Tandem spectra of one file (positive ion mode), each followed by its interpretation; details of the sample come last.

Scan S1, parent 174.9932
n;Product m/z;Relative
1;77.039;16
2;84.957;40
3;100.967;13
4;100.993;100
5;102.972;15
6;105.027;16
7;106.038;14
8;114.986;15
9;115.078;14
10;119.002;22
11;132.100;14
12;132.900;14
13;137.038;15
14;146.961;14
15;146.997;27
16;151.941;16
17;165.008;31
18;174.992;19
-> Neutral losses: C2H4 to 146.961, C2H2O3 to 100.993. RT 2.3 min.

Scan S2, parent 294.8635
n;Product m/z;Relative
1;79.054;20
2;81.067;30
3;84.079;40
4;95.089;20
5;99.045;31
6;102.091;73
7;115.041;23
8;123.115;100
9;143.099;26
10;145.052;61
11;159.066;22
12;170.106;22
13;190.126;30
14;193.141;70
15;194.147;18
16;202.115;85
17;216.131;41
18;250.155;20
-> Small ions: 79.054 C6H7+. RT 2.7 min.

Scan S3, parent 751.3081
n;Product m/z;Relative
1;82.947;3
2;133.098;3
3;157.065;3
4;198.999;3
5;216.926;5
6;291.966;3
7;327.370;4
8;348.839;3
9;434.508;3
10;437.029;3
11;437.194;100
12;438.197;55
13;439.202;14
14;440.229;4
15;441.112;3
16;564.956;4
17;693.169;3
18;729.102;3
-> Formula candidates: C40H51N2O8S2+ 0.18. RT 4.5 min.

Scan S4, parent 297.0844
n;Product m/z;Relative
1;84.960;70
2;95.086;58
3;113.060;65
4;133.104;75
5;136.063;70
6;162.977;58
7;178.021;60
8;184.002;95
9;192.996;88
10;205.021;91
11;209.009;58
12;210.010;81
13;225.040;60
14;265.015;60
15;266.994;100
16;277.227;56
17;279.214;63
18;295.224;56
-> Small ions: 95.086 C7H11+. RT 4.8 min.

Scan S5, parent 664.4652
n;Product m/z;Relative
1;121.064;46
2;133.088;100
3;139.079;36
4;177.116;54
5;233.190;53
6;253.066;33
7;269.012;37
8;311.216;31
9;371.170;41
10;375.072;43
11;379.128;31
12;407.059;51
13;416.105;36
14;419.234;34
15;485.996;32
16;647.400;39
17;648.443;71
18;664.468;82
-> Unknown. RT 5.4 min.

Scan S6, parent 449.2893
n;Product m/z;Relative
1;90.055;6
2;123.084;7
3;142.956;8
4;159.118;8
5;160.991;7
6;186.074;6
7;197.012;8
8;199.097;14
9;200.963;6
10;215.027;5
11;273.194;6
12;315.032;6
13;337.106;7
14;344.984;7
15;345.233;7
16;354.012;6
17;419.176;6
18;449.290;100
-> Small ions: 159.118 C12H15+, 90.055 C3H8NO2+. RT 5.4 min.

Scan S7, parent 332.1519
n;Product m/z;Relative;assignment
1;85.048;16;
2;96.087;12;
3;105.034;21;C7H5O+
4;113.082;17;
5;149.061;100;C9H9O2+
6;150.067;19;C9H10O2+•
7;195.035;12;
8;232.879;13;
9;243.192;10;
10;266.982;10;
11;271.251;9;
12;279.156;12;
13;280.141;16;
14;280.759;12;
15;296.187;10;
16;297.089;12;
17;307.212;10;
18;314.298;11;
-> Ion formula probably C18H22NO5+. This scan alone may not settle the call. (p = 0.85). RT 6.2 min.

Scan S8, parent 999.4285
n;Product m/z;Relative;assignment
1;101.021;2;
2;105.070;21;C8H9+
3;106.074;6;
4;111.049;4;
5;249.110;3;
6;391.086;2;
7;479.351;2;
8;489.231;9;
9;490.233;8;
10;511.213;100;
11;512.171;4;
12;512.214;29;
13;512.893;2;
14;513.218;9;
15;529.227;4;
-> Likely formula C30H32O6 ([2M+Na]+, ion C60H64NaO12+). Another ion of the same compound would help confirm this. (p = 0.75). RT 6.4 min.

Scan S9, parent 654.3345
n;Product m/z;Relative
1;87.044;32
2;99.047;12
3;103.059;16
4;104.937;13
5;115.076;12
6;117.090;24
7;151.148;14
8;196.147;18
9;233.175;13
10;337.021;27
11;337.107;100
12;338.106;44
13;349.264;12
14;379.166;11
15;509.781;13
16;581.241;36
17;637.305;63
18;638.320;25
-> Neutral losses: NH3 to 637.305. Small ions: 151.148 C11H19+, 87.044 C4H7O2+. Formula candidates: C42H44N3O4+ 0.25. RT 7.1 min.

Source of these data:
MS platform: maXis
Run type: blank
Data set: CMI - UVA Fecal Metabolomics 10.11.2018
Tags: CMI, GNPS, Fecal, Metabolomics
Accession: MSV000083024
